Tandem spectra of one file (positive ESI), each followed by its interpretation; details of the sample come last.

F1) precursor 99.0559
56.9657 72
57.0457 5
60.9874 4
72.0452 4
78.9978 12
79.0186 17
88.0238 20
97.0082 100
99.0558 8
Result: Best ion formula, uncertain: C4H7N2O+. This spectrum alone may not be enough to confirm it. Some main peaks are unassigned, so the spectrum may be mixed. tR 317 s.

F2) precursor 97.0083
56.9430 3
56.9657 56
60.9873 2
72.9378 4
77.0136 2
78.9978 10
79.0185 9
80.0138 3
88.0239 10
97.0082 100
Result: Losses from the precursor: H2O to 78.9978. tR 318 s.

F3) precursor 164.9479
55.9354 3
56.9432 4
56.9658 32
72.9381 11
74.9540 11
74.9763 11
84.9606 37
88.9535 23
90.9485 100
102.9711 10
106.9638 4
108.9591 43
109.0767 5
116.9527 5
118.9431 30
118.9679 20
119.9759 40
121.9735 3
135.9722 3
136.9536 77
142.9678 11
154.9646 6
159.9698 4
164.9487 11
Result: Reads as inorganic or metal-containing ion. tR 327 s.

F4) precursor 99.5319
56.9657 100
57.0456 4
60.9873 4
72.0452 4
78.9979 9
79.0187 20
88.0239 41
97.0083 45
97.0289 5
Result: Unassigned. tR 333 s.

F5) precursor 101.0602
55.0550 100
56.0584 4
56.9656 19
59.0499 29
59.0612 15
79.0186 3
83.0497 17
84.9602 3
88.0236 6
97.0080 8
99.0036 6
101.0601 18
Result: [M+H]+ of C5H8O2; a weak lead is 5-valerolactone, O=C1CCCCO1 or something close to it. Class: Lactones. tR 335 s.
Candidates for C5H8O2 [M+H]+, with the chance of each: 5-valerolactone, O=C1CCCCO1 (0.32); Gamma-Valerolactone, CC1CCC(=O)O1 (0.05); other (0.63)
Peak formulas, by exact mass: 55.0550 = C4H7+ (loss of CH2O2); 59.0499 = C3H7O+ (loss of C2H2O); 83.0497 = C5H7O+ (loss of H2O); 101.0601 = C5H9O2+ precursor

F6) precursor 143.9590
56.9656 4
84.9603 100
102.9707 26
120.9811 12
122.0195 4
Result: Reads as inorganic or metal-containing ion. tR 338 s.

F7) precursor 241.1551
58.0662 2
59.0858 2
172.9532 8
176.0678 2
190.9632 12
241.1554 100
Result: Fragments with one fitting formula: 59.0858 C4H11+, 58.0662 C3H8N+. tR 347 s.

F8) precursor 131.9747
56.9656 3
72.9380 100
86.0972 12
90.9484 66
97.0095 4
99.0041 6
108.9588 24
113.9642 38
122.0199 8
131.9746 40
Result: Probably not a sample metabolite as such: iron adduct ion, FeC2H6NO2+. tR 351 s.

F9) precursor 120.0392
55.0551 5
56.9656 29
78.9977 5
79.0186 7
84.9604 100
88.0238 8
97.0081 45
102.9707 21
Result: Not annotated. tR 352 s.

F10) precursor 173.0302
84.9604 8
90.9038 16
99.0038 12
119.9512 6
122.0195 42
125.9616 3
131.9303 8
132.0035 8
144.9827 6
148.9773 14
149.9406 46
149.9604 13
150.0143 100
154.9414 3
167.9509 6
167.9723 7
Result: Reads as inorganic or metal-containing ion. A better scan would help confirm this. tR 354 s.

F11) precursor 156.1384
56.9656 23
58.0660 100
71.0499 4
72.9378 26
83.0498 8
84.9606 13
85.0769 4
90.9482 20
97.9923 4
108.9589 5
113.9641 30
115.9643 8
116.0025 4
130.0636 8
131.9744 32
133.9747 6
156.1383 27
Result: Likely formula C9H17NO ([M+H]+, ion C9H18NO+). tR 354 s.

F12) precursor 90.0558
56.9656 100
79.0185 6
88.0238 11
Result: Best ion formula, uncertain: C3H8NO2+. Some main peaks are unassigned, so the spectrum may be mixed. tR 358 s.

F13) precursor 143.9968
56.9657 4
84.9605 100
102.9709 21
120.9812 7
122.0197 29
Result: Reads as inorganic or metal-containing ion. tR 358 s.

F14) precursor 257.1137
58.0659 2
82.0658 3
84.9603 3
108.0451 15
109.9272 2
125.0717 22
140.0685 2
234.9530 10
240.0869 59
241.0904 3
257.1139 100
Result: Tentatively 1-(beta-Ribofuranosyl)-1,4-dihydronicotinamide, NC(=O)C1=CN(C2OC(CO)C(O)C2O)C=CC1 (C11H16N2O5, [M+H]+). tR 359 s.
Candidates for C11H16N2O5 [M+H]+, with the chance of each: 1-(beta-Ribofuranosyl)-1,4-dihydronicotinamide, NC(=O)C1=CN(C2OC(CO)C(O)C2O)C=CC1 (0.56); NC(=O)C1=CN(C2(O)COC(CO)C2O)C=CC1 (0.03); other (0.41)
Peak formulas, by exact mass: 82.0658 = C5H8N+; 108.0451 = C6H6NO+; 125.0717 = C6H9N2O+; 240.0869 = C11H14NO5+ (loss of NH3); 257.1139 = C11H17N2O5+ precursor

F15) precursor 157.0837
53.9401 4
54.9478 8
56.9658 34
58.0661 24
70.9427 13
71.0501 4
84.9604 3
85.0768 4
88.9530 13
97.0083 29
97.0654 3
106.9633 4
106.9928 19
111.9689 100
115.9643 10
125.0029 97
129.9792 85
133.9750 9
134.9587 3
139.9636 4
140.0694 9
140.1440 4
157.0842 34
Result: Best ion formula, uncertain: C6H14NaO3+. This spectrum alone may not be enough to confirm it. Some main peaks are unassigned, so the spectrum may be mixed. tR 360 s.

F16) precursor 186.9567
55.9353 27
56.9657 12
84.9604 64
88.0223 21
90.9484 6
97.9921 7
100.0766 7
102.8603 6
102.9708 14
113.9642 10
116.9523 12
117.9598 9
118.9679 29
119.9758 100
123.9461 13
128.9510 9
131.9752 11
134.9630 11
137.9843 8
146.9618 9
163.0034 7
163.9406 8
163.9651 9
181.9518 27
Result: Reads as inorganic or metal-containing ion. tR 363 s.

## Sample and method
Organism or sample type: Equus caballus
Sample metadata: material: blood plasma; method: dd-MS2 acquisition; health: equine metabolic syndrome
Project: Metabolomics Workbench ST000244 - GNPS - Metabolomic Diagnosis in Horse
